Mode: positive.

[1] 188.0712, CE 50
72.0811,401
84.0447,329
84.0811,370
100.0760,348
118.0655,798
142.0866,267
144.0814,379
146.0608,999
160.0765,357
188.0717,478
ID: Ion formula C11H10NO2+; adduct and structure open.

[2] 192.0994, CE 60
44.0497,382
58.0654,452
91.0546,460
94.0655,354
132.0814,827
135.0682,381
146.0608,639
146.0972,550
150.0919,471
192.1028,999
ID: By mass alone: 150.0919 C9H12NO+, 94.0655 C6H8N+, 58.0654 C3H8N+, 44.0497 C2H6N+. Formula: undetermined. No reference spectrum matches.

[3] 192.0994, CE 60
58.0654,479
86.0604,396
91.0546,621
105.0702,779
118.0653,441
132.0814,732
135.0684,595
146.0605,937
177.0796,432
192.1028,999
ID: By mass alone: 146.0605 C9H8NO+, 118.0653 C8H8N+, 86.0604 C4H8NO+, 58.0654 C3H8N+. Formula: undetermined. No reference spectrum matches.

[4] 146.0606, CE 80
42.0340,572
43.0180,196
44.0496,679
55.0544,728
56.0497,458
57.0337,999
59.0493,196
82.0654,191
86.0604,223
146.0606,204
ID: Ion formula C9H8NO+; adduct and structure open.

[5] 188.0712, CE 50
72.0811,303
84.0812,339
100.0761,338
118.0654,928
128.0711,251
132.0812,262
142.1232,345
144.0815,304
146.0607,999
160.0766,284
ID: Ion formula C11H10NO2+; adduct and structure open.

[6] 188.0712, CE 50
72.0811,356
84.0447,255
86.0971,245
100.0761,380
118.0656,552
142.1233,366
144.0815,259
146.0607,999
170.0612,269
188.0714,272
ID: Ion formula C11H10NO2+; adduct and structure open.

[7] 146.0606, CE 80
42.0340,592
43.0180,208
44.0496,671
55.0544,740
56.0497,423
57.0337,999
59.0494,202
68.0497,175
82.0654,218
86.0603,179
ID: Ion formula C9H8NO+; adduct and structure open.

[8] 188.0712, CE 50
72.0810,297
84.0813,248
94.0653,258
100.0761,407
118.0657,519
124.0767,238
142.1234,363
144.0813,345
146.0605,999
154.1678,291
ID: Ion formula C11H10NO2+; adduct and structure open.

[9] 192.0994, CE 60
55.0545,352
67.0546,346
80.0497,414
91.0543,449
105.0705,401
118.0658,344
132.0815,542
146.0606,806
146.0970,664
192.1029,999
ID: By mass alone: 146.0606 C9H8NO+, 118.0658 C8H8N+, 80.0497 C5H6N+, 67.0546 C5H7+, 55.0545 C4H7+. Formula: undetermined. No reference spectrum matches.

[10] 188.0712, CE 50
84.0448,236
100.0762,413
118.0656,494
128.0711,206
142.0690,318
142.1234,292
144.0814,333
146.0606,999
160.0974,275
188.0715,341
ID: Ion formula C11H10NO2+; adduct and structure open.

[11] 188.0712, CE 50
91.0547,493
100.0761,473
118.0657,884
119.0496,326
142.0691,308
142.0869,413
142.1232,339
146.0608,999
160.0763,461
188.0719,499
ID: Ion formula C11H10NO2+; adduct and structure open.

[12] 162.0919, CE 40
44.0496,66 [C2H6N+]
84.0447,93 [C4H6NO+ (C6H6 lost)]
98.0604,91 [C5H8NO+ (C5H4 lost)]
116.0711,115
120.0813,89 [C8H10N+ (C2H2O lost)]
134.0607,105 [C8H8NO+ (C2H4 lost)]
134.0818,112
134.0972,90 [C9H12N+ (CO lost)]
144.0660,155
162.0921,999 [precursor]
ID: Ion formula C10H12NO+; adduct and structure open.

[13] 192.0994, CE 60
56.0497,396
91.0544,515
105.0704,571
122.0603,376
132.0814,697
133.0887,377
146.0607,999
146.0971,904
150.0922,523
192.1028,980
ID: By mass alone: 150.0922 C9H12NO+, 122.0603 C7H8NO+, 56.0497 C3H6N+. Formula: undetermined. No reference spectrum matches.

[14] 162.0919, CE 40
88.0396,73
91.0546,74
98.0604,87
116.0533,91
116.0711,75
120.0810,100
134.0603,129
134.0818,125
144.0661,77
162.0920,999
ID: Likely formula C10H11NO ([M+H]+, ion C10H12NO+).

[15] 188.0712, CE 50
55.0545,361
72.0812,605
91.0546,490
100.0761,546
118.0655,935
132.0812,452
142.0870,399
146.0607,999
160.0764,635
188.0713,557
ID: Ion formula C11H10NO2+; adduct and structure open.

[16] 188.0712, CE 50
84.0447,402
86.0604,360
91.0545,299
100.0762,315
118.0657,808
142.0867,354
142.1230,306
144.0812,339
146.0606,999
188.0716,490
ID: Ion formula C11H10NO2+; adduct and structure open.

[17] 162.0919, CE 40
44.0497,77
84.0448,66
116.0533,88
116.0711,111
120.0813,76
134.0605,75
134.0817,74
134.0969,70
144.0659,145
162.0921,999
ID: Ion formula C10H12NO+; adduct and structure open.

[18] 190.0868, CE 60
55.0544,693 [C4H7+]
57.0337,480 [C3H5O+]
58.0655,693 [C3H8N+]
72.0812,726
86.0604,689 [C4H8NO+]
105.0703,671 [C8H9+ (C3H3NO2 lost)]
120.0816,999 [C8H10N+ (C3H2O2 lost)]
162.0547,553
162.0924,728 [C10H12NO+ (CO lost)]
190.0872,805 [precursor]
ID: Likely formula C11H11NO2 ([M+H]+, ion C11H12NO2+).
Ranked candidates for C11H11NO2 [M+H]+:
- 6'-hydroxy-1'-methylspiro[cyclopropane-1,3'-indole]-2'-one, CN1C(=O)C2(CC2)c2ccc(O)cc21 11%
- 1-ethyl-6-methylindole-2,3-dione, CCN1C(=O)C(=O)c2ccc(C)cc21 4%
- not listed 85%

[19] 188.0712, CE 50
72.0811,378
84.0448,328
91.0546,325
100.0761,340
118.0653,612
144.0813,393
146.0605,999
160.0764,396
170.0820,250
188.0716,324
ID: Ion formula C11H10NO2+; adduct and structure open.

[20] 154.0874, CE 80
55.0544,408 [C4H7+ (C4H5NO2 lost)]
67.0546,400 [C5H7+ (C3H5NO2 lost)]
70.0655,298 [C4H8N+ (C4H4O2 lost)]
80.0498,388 [C5H6N+ (C3H6O2 lost)]
94.0655,611 [C6H8N+ (C2H4O2 lost)]
95.0495,402 [C6H7O+ (C2H5NO lost)]
95.0608,999
108.0449,313 [C6H6NO+ (C2H6O lost)]
108.0814,345 [C7H10N+ (CH2O2 lost)]
126.0554,291 [C6H8NO2+ (C2H4 lost)]
ID: Ion formula C8H12NO2+; adduct and structure open.

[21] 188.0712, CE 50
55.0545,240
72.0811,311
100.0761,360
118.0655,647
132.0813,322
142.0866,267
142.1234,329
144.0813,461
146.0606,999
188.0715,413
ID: Ion formula C11H10NO2+; adduct and structure open.

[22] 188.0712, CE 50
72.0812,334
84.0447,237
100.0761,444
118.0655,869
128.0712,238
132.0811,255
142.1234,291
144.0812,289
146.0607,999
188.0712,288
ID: Ion formula C11H10NO2+; adduct and structure open.

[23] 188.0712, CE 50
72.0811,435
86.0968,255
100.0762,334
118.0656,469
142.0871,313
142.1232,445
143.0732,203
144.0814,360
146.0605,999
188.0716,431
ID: Ion formula C11H10NO2+; adduct and structure open.

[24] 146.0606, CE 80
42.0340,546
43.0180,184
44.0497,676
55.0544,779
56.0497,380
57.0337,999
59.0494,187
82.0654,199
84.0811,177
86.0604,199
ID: Ion formula C9H8NO+; adduct and structure open.

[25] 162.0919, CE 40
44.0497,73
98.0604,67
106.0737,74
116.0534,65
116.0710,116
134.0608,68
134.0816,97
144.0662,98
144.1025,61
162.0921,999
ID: Ion formula C10H12NO+; adduct and structure open.

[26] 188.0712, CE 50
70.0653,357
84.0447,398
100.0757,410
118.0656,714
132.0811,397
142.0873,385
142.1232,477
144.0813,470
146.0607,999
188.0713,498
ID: Ion formula C11H10NO2+; adduct and structure open.

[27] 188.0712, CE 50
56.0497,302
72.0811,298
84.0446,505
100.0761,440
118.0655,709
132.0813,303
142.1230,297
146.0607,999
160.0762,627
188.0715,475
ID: Ion formula C11H10NO2+; adduct and structure open.

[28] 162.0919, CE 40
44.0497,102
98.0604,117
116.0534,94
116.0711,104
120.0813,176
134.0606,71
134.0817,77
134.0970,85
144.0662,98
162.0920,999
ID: Ion formula C10H12NO+; adduct and structure open.

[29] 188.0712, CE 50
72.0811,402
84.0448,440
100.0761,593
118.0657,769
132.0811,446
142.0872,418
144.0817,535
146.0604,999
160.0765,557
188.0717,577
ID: Ion formula C11H10NO2+; adduct and structure open.

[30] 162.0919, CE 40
98.0604,105 [C5H8NO+ (C5H4 lost)]
106.0655,76 [C7H8N+ (C3H4O lost)]
116.0534,77
116.0711,113
120.0812,111 [C8H10N+ (C2H2O lost)]
134.0607,141 [C8H8NO+ (C2H4 lost)]
134.0818,109
134.0968,86 [C9H12N+ (CO lost)]
144.0661,77
162.0920,999 [precursor]
ID: Likely formula C10H11NO ([M+H]+, ion C10H12NO+).

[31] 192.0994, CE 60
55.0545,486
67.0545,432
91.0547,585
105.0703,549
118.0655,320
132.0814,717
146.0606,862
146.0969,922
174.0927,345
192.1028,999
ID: By mass alone: 146.0606 C9H8NO+, 118.0655 C8H8N+, 67.0545 C5H7+, 55.0545 C4H7+. Formula: undetermined. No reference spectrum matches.

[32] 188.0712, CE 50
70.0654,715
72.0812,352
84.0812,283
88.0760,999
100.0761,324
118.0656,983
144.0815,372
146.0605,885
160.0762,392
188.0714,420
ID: Ion formula C11H10NO2+; adduct and structure open.

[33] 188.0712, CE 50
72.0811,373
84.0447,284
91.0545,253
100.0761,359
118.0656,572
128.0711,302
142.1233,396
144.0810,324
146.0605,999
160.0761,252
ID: Ion formula C11H10NO2+; adduct and structure open.

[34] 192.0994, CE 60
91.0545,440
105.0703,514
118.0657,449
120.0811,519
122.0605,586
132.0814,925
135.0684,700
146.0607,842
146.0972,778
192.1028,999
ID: By mass alone: 122.0605 C7H8NO+, 120.0811 C8H10N+, 118.0657 C8H8N+. Possible markers: 120.0811 (phenylalanine immonium). Formula: undetermined. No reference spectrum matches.

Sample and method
MS platform: Thermo Orbitrap Exploris 480
This injection: material: feces; clinical group: ME/CFS patient; extract: 50% methanol, C18 solid phase extraction; sample source: Fecal sample; condition: MECFS
Dataset: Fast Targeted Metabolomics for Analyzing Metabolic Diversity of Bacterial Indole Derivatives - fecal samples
